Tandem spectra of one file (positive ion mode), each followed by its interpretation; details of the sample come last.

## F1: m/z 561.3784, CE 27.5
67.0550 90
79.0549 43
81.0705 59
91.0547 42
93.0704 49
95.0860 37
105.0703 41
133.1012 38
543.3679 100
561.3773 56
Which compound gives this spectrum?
C33H53O7+; most likely C33H52O7 as [M+H]+. No structure assigned. Confidence 0.75.
Peak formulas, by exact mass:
561.3773 = C33H53O7+ precursor
543.3679 = C33H51O6+ (H2O lost)
133.1012 = C10H13+
105.0703 = C8H9+
95.0860 = C7H11+
93.0704 = C7H9+
91.0547 = C7H7+
81.0705 = C6H9+
79.0549 = C6H7+
67.0550 = C5H7+

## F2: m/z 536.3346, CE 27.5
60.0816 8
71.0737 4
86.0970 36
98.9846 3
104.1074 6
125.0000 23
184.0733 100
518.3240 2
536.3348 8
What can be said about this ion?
C26H51NO8P+; most likely C26H50NO8P as [M+H]+. No structure assigned. Likely class: Glycerophospholipids. Confidence 0.97.
Peak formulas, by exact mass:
536.3348 = C26H51NO8P+ precursor
184.0733 = C5H15NO4P+
125.0000 = C2H6O4P+
104.1074 = C5H14NO+
86.0970 = C5H12N+
60.0816 = C3H10N+

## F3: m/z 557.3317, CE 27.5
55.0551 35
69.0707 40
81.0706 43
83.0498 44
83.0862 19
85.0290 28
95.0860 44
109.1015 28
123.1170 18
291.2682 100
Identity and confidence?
C29H49O10+; most likely C29H48O10 as [M+H]+. No structure assigned. Confidence 0.85.
Peak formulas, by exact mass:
291.2682 = C20H35O+
123.1170 = C9H15+
109.1015 = C8H13+
95.0860 = C7H11+
85.0290 = C4H5O2+
83.0862 = C6H11+
83.0498 = C5H7O+
81.0706 = C6H9+
69.0707 = C5H9+
55.0551 = C4H7+

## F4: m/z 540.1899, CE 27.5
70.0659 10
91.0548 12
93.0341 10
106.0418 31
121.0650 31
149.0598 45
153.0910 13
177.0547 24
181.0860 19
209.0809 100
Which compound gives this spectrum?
Fragments with one fitting formula: 121.0650 C8H9O+, 93.0341 C6H5O+, 91.0548 C7H7+. Formula candidates: C25H34NO10S+ 0.32; C19H35NNaO15+ 0.13.

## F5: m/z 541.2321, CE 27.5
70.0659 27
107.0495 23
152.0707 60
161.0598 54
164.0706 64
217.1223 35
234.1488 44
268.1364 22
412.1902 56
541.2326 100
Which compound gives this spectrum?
Precursor loses C5H7NO3 to 412.1902. Fragments with one fitting formula: 152.0707 C8H10NO2+, 107.0495 C7H7O+.

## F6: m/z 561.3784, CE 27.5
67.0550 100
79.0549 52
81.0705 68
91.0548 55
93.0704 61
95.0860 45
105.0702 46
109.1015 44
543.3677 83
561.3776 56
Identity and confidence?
C33H53O7+; most likely C33H52O7 as [M+H]+. No structure assigned. Confidence 0.71.
Peak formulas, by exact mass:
561.3776 = C33H53O7+ precursor
543.3677 = C33H51O6+ (H2O lost)
109.1015 = C8H13+
105.0702 = C8H9+
95.0860 = C7H11+
93.0704 = C7H9+
91.0548 = C7H7+
81.0705 = C6H9+
79.0549 = C6H7+
67.0550 = C5H7+

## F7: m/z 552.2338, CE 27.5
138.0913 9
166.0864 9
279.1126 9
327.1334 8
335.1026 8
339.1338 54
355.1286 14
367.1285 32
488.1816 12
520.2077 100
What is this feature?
C29H34N3O8+; most likely C29H33N3O8 as [M+H]+. No structure assigned. Confidence 0.75.
Peak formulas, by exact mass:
520.2077 = C28H30N3O7+ (CH4O lost)
488.1816 = C27H26N3O6+ (C2H8O2 lost)
367.1285 = C20H19N2O5+ (C9H15NO3 lost)
355.1286 = C19H19N2O5+ (C10H15NO3 lost)
339.1338 = C19H19N2O4+
335.1026 = C19H15N2O4+
327.1334 = C18H19N2O4+
279.1126 = C17H15N2O2+
166.0864 = C9H12NO2+
138.0913 = C8H12NO+

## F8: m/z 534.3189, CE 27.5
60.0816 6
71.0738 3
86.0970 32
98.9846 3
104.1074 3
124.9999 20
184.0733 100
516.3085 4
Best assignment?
Probably PC 18:2, C26H48NO8P, as [M+H]+. Confidence 0.72.
Peak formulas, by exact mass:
184.0733 = C5H15NO4P+
124.9999 = C2H6O4P+
86.0970 = C5H12N+
60.0816 = C3H10N+

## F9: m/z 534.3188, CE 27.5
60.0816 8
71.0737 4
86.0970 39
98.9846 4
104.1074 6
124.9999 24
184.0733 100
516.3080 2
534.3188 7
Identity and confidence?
Probably PC 18:2, C26H48NO8P, as [M+H]+. Confidence 0.72.
Peak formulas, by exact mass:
534.3188 = C26H49NO8P+ precursor
184.0733 = C5H15NO4P+
124.9999 = C2H6O4P+
104.1074 = C5H14NO+
86.0970 = C5H12N+
60.0816 = C3H10N+

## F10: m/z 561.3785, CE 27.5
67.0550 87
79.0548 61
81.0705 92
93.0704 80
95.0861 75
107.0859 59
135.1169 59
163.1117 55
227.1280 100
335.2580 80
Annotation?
C33H53O7+; most likely C33H52O7 as [M+H]+. No structure assigned. Confidence 0.76.
Peak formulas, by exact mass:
335.2580 = C21H35O3+
227.1280 = C12H19O4+
163.1117 = C11H15O+
135.1169 = C10H15+
107.0859 = C8H11+
95.0861 = C7H11+
93.0704 = C7H9+
81.0705 = C6H9+
79.0548 = C6H7+
67.0550 = C5H7+

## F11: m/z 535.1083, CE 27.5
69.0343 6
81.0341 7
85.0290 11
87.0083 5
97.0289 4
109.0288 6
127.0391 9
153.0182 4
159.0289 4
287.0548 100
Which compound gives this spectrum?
[M+H]+ of C24H22O14; probably UNII-Y21Y84KXUM, O=C(O)CC(=O)OCC1OC(Oc2c(-c3ccc(O)cc3)oc3cc(O)cc(O)c3c2=O)C(O)C(O)C1O or a near isomer. Confidence 0.76.
Peak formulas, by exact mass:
287.0548 = C15H11O6+
159.0289 = C6H7O5+
127.0391 = C6H7O3+
109.0288 = C6H5O2+
87.0083 = C3H3O3+
85.0290 = C4H5O2+
81.0341 = C5H5O+
69.0343 = C4H5O+
Structure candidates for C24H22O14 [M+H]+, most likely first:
UNII-Y21Y84KXUM, O=C(O)CC(=O)OCC1OC(Oc2c(-c3ccc(O)cc3)oc3cc(O)cc(O)c3c2=O)C(O)C(O)C1O: 0.76
none of these: 0.24

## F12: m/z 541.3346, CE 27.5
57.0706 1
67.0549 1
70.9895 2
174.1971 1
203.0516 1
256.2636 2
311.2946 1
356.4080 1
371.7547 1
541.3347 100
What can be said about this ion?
Fragments with one fitting formula: 174.1971 C9H24N3+.

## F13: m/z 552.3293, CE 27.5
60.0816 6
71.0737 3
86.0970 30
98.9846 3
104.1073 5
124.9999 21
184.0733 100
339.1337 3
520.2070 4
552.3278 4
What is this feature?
A weak lead: LPC 18:2;O2, C26H50NO9P, [M+H]+. Confidence 0.88.
Peak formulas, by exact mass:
552.3278 = C26H51NO9P+ precursor
184.0733 = C5H15NO4P+
124.9999 = C2H6O4P+
104.1073 = C5H14NO+
86.0970 = C5H12N+
60.0816 = C3H10N+

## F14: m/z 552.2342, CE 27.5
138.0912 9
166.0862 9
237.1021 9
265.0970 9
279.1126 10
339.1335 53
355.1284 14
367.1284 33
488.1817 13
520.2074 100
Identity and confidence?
C29H34N3O8+; most likely C29H33N3O8 as [M+H]+. No structure assigned. Likely class: Tetrapyrroles and derivatives. Confidence 0.75.
Peak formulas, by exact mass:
520.2074 = C28H30N3O7+ (CH4O lost)
488.1817 = C27H26N3O6+ (C2H8O2 lost)
367.1284 = C20H19N2O5+ (C9H15NO3 lost)
355.1284 = C19H19N2O5+ (C10H15NO3 lost)
339.1335 = C19H19N2O4+
279.1126 = C17H15N2O2+
265.0970 = C16H13N2O2+
237.1021 = C15H13N2O+
166.0862 = C9H12NO2+
138.0912 = C8H12NO+

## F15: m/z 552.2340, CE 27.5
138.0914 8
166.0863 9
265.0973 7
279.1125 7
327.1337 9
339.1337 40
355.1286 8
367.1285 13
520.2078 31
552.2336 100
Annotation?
C29H34N3O8+; most likely C29H33N3O8 as [M+H]+. No structure assigned. Confidence 0.72.
Peak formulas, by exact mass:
552.2336 = C29H34N3O8+ precursor
520.2078 = C28H30N3O7+ (CH4O lost)
367.1285 = C20H19N2O5+ (C9H15NO3 lost)
355.1286 = C19H19N2O5+ (C10H15NO3 lost)
339.1337 = C19H19N2O4+
327.1337 = C18H19N2O4+
279.1125 = C17H15N2O2+
265.0973 = C16H13N2O2+
166.0863 = C9H12NO2+
138.0914 = C8H12NO+

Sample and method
Study organism: Portulaca oleracea
Instrument: Q Exactive
Project: Reference metabolome of Portulaca oleracea, several tissues, redundant spectra removed
